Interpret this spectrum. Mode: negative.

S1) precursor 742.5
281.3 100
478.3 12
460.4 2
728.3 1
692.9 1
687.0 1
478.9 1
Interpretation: Likely formula C41H78NO8P ([M-H]-, ion C41H77NO8P-). (p = 0.71). Observed at 3824 s. Energy setting: 35.

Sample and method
Listed for the study as a whole: food metagenome, blank sample
Instrument: LTQ-FT (Thermo Fisher Scientific)
Sample metadata: organism: food metagenome; food: Cheeses (processed)
Title: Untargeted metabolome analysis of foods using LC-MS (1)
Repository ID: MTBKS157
